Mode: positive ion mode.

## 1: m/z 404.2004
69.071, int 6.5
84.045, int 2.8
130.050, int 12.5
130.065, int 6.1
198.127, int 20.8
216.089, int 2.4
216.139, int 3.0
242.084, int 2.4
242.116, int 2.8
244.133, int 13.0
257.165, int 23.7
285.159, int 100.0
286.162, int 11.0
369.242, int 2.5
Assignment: Small ions: 130.065 C9H8N+, 130.050 C5H8NO3+, 69.071 C5H9+. Ranked ion formulas (unconfirmed): C21H30N3O3S+ (92% of fragment height). RT = 9.8 min

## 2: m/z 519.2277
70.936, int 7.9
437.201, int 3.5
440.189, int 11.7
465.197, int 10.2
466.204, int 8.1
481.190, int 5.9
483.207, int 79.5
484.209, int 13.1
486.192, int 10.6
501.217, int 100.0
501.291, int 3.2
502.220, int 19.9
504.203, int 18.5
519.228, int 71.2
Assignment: Mass differences fit H2O to 501.217, 2 H2O to 483.207, 3 H2O to 465.197. Ranked ion formulas (unconfirmed): C33H31N2O4+ (76% of fragment height); C19H36N4NaO11+ (78% of fragment height). The first would be C33H30N2O4 as [M+H]+. Assuming C33H31N2O4+: main product ions: 501.217 C33H29N2O3+, 483.207 C33H27N2O2+, 465.197 C33H25N2O+. RT = 9.8 min

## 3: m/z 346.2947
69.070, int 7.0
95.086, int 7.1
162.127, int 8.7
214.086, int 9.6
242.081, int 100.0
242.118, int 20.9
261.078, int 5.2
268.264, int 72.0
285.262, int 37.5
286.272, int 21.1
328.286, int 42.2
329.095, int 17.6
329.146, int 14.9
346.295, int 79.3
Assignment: Ion formula probably C19H40NO4+. RT = 9.9 min

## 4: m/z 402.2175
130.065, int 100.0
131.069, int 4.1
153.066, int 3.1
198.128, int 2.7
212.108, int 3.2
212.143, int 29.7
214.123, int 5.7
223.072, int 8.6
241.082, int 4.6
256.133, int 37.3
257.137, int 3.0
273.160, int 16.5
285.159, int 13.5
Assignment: C25H28N3O2+; most likely C25H27N3O2 as [M+H]+. No structure assigned. (p = 0.79). RT = 10.0 min.
Fragment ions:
  285.159 C17H21N2O2+
  273.160 C16H21N2O2+
  256.133 C16H18NO2+
  214.123 C14H16NO+
  212.143 C15H18N+
  130.065 C9H8N+

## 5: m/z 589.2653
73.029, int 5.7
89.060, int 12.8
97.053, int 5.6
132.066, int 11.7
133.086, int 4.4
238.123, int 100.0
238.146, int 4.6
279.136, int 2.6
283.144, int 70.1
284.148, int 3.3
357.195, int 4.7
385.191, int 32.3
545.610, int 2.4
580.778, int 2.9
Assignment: Small ions: 132.066 C5H10NO3+, 89.060 C4H9O2+, 73.029 C3H5O2+. RT = 9.9 min

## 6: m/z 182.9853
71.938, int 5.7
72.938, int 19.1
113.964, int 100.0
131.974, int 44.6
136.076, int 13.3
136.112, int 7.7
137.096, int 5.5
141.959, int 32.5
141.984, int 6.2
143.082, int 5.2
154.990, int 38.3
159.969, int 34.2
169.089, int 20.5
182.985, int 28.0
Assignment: Reads as inorganic or metal-containing ion. (p = 0.80). RT = 9.9 min

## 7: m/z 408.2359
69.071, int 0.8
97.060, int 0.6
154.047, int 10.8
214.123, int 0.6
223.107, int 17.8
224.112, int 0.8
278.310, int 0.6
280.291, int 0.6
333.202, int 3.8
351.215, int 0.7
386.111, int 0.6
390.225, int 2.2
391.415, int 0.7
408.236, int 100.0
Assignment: Composition C20H35NNaO6+; not identified further. Another ion of the same compound would help confirm this. RT = 9.9 min

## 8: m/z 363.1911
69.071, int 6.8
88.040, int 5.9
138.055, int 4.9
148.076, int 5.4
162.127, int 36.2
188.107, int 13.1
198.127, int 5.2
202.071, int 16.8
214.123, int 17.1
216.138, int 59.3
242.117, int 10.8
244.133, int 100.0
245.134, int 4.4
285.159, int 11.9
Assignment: Ion formula probably C19H27N2O5+. (p = 0.64). RT = 9.8 min.
Fragment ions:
  285.159 C17H21N2O2+
  244.133 C15H18NO2+
  242.117 C15H16NO2+
  216.138 C14H18NO+
  214.123 C14H16NO+
  202.071 C8H12NO5+
  198.127 C14H16N+
  188.107 C12H14NO+
  162.127 C11H16N+
  148.076 C9H10NO+
  138.055 C7H8NO2+
  88.040 C3H6NO2+
  69.071 C5H9+

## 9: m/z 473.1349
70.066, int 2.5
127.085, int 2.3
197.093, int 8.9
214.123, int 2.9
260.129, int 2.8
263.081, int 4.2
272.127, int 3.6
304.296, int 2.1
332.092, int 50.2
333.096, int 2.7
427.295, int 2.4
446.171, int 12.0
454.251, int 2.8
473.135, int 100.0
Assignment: Small ions: 70.066 C4H8N+. Ranked ion formulas (unconfirmed): C26H21N2O7+ (65% of fragment height). RT = 9.9 min

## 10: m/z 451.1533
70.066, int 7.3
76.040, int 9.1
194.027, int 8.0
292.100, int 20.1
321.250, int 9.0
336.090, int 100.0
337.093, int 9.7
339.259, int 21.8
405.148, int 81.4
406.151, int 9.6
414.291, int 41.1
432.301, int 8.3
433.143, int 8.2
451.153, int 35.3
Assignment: Mass differences fit CH2O2 to 405.148. Small ions: 76.040 C2H6NO2+, 70.066 C4H8N+. RT = 9.9 min

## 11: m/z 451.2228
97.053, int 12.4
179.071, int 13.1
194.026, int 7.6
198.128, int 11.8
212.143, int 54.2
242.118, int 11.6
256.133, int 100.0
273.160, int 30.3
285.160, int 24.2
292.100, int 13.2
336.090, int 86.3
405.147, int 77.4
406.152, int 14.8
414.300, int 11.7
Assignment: Ion formula probably C26H31N2O5+. (p = 0.64). RT = 10.0 min.
Fragment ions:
  285.160 C17H21N2O2+
  273.160 C16H21N2O2+
  256.133 C16H18NO2+
  242.118 C15H16NO2+
  212.143 C15H18N+
  198.128 C14H16N+
  179.071 C10H11O3+

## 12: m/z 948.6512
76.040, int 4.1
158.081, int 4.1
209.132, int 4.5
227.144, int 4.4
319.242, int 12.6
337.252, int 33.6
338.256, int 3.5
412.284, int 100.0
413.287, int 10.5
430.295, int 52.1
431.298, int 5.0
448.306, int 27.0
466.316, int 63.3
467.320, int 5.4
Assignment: Tentatively glycocholic acid, CC(CCC(=O)NCC(=O)O)C1CCC2C3C(O)CC4CC(O)CCC4(C)C3CC(O)C12C (C26H43NO6, [2M+NH4]+). Class: Steroids and steroid derivatives. Another ion of the same compound would help confirm this. (p = 0.68). RT = 9.8 min.
Fragment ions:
  466.316 C26H44NO6+
  448.306 C26H42NO5+
  430.295 C26H40NO4+
  412.284 C26H38NO3+
  337.252 C24H33O+
  319.242 C24H31+
  227.144 C16H19O+
  209.132 C16H17+
  158.081 C7H12NO3+
  76.040 C2H6NO2+

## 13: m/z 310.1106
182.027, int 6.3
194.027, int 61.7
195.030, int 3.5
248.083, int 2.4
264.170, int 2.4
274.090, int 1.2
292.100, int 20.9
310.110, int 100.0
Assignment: Mass differences fit H2O to 292.100. Ranked ion formulas (unconfirmed): C15H20NO4S+ (74% of fragment height). The first would be C15H19NO4S as [M+H]+. Assuming C15H20NO4S+: peaks explained: 292.100 C15H18NO3S+, 194.027 C9H8NO2S+, 182.027 C8H8NO2S+. RT = 9.9 min

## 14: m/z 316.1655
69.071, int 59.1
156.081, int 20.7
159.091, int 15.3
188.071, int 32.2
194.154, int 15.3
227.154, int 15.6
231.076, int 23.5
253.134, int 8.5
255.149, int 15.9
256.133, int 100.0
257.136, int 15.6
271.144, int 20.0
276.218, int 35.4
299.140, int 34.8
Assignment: C17H22N3O3+; most likely C17H21N3O3 as [M+H]+. No structure assigned. (p = 0.75). RT = 9.9 min.
Fragment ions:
  299.140 C17H19N2O3+
  271.144 C16H19N2O2+
  256.133 C16H18NO2+
  255.149 C16H19N2O+
  253.134 C16H17N2O+
  231.076 C12H11N2O3+
  227.154 C15H19N2+
  188.071 C11H10NO2+
  159.091 C10H11N2+
  156.081 C11H10N+
  69.071 C5H9+

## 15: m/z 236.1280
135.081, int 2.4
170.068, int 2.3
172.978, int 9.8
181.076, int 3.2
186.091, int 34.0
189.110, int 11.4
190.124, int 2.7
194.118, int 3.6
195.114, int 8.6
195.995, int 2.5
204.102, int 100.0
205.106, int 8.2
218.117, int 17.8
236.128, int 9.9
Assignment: C13H18NO3+; most likely C13H17NO3 as [M+H]+. No structure assigned. (p = 0.73). RT = 9.8 min.
Fragment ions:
  236.128 C13H18NO3+ precursor
  218.117 C13H16NO2+
  204.102 C12H14NO2+
  186.091 C12H12NO+

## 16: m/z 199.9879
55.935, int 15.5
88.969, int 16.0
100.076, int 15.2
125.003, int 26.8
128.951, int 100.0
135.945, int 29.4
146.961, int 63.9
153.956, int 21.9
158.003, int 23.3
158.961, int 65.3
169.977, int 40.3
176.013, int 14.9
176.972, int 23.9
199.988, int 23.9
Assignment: Probably not a sample metabolite as such: iron adduct ion, FeC5H8N2O3+. (p = 0.93). RT = 9.9 min

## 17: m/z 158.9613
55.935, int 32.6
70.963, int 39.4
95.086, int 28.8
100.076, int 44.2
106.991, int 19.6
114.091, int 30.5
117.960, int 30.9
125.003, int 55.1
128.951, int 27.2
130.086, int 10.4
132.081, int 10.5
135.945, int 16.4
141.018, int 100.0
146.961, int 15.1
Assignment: Mass differences fit CH2O to 128.951. RT = 9.9 min

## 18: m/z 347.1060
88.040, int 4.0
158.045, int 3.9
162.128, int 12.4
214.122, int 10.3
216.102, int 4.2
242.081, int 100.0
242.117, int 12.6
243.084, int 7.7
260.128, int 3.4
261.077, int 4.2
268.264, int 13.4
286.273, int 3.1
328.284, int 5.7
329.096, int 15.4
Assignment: Mass differences fit H2O to 329.096. Ranked ion formulas (unconfirmed): C17H19N2O4S+ (82% of fragment height). The first would be C17H18N2O4S as [M+H]+. Assuming C17H19N2O4S+: peaks explained: 329.096 C17H17N2O3S+, 242.117 C15H16NO2+, 242.081 C14H12NO3+, 216.102 C13H14NO2+, 214.122 C14H16NO+, 162.128 C11H16N+, 88.040 C3H6NO2+. RT = 9.8 min

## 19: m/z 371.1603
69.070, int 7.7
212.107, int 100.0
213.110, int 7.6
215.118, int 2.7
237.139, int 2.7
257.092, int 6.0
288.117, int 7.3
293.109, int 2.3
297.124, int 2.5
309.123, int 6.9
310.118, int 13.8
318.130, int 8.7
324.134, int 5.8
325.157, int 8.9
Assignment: Ion formula probably C20H23N2O5+. (p = 0.74). RT = 10.0 min.
Fragment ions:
  309.123 C18H17N2O3+
  257.092 C14H13N2O3+
  212.107 C14H14NO+
  69.070 C5H9+

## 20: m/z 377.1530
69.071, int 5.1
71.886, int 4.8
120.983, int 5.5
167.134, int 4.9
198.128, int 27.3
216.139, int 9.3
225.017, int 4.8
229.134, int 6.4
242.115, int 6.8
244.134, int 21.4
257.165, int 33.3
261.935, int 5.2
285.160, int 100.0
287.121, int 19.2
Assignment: Ranked ion formulas (unconfirmed): C19H25N2O4S+ (79% of fragment height). The first would be C19H24N2O4S as [M+H]+. Assuming C19H25N2O4S+: peaks explained: 287.121 C16H19N2OS+, 285.160 C17H21N2O2+, 257.165 C16H21N2O+, 244.134 C15H18NO2+, 229.134 C14H17N2O+, 216.139 C14H18NO+, 198.128 C14H16N+, 69.071 C5H9+. RT = 9.9 min

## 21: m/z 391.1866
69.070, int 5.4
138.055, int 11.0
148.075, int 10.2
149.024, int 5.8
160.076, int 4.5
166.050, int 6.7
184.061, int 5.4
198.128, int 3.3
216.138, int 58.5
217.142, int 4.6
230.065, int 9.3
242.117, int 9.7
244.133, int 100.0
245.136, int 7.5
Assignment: Ion formula probably C20H27N2O6+. (p = 0.64). RT = 10.0 min.
Possible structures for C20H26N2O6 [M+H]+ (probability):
  CCC(C)C1NC(=O)C(Cc2ccccc2)OC(=O)COC(=O)C(C)NC1=O (in silico), p=0.04
  CC(C)CC1OC(=O)COC(=O)C(C)NC(=O)C(Cc2ccccc2)NC1=O (in silico), p=0.03
  CCOC(=O)NC(=O)COC(=O)C1CC(=O)N(c2ccccc2C(C)CC)C1, p=0.03
  not listed, p=0.90
Fragment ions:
  244.133 C15H18NO2+
  242.117 C15H16NO2+
  230.065 C9H12NO6+
  216.138 C14H18NO+
  184.061 C8H10NO4+
  166.050 C8H8NO3+
  160.076 C10H10NO+
  149.024 C8H5O3+
  148.075 C9H10NO+
  138.055 C7H8NO2+
  69.070 C5H9+

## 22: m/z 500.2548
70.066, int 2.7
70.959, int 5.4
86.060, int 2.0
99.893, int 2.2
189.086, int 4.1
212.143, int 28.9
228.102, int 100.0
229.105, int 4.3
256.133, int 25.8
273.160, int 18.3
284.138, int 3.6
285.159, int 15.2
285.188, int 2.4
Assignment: Ranked ion formulas (unconfirmed): C30H34N3O4+ (85% of fragment height). RT = 10.0 min

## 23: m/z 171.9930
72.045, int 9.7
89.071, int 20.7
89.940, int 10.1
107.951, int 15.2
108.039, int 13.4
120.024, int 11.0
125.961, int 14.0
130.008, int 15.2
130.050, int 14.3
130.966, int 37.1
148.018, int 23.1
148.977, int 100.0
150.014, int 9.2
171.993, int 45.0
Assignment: Probably not a sample metabolite as such: iron adduct ion, FeC4H8N2O2+. (p = 0.96). RT = 10.0 min

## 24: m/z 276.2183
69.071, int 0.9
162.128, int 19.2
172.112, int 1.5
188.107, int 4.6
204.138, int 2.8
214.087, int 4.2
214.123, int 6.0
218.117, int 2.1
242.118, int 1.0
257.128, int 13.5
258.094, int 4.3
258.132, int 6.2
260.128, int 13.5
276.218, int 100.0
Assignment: Unknown. RT = 9.9 min

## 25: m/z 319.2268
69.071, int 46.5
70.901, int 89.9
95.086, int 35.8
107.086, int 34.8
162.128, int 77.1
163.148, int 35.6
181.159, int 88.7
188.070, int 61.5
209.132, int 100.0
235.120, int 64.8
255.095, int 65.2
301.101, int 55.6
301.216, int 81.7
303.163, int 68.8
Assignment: C20H31O3+; most likely C20H30O3 as [M+H]+. No structure assigned. RT = 10.0 min

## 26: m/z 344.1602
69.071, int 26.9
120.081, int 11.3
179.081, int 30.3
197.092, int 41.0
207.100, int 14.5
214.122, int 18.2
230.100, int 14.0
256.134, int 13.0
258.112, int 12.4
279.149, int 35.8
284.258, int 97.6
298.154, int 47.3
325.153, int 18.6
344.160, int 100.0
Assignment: Ion formula probably C18H22N3O4+. (p = 0.69). RT = 10.0 min.
Fragment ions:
  344.160 C18H22N3O4+ precursor
  298.154 C17H20N3O2+
  258.112 C15H16NO3+
  256.134 C16H18NO2+
  214.122 C14H16NO+
  207.100 C10H13N3O2+•
  197.092 C9H13N2O3+
  179.081 C9H11N2O2+
  120.081 C8H10N+
  69.071 C5H9+

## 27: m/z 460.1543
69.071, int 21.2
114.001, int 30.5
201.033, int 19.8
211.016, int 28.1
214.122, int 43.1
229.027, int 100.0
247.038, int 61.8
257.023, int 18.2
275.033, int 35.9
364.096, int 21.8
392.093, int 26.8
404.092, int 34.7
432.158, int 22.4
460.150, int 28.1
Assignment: Mass differences fit CO to 432.158, C4H8 to 404.092, C5H8 to 392.093. Small ions: 69.071 C5H9+. Ranked ion formulas (unconfirmed): C22H26N3O6S+ (100% of fragment height). RT = 10.0 min

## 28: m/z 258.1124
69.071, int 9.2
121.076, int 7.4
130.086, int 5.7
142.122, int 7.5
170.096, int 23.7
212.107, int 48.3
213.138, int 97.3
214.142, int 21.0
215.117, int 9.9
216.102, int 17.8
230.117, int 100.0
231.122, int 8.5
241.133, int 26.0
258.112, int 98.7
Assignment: C15H16NO3+; most likely C15H15NO3 as [M+H]+. No structure assigned. (p = 0.81). RT = 10.0 min.
Fragment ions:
  258.112 C15H16NO3+ precursor
  230.117 C14H16NO2+
  216.102 C13H14NO2+
  212.107 C14H14NO+
  170.096 C12H12N+
  69.071 C5H9+

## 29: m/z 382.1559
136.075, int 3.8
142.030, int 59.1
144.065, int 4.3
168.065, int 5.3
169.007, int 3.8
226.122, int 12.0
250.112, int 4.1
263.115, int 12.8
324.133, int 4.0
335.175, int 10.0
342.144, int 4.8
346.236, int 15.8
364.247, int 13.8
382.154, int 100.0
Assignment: Small ions: 144.065 C6H10NO3+. RT = 10.0 min

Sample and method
Listed for the study as a whole: Maribacter ulvicola strain DSM 15366, Algoriphagus sp. PR1, Zobellia uliginosa, Labrenzia sp. 011
Sample metadata: medium: marine broth; extract: SPE with methanol steps (20, 50, 100%)
Study: SPE extracts of four marine bacteria cultured in marine broth
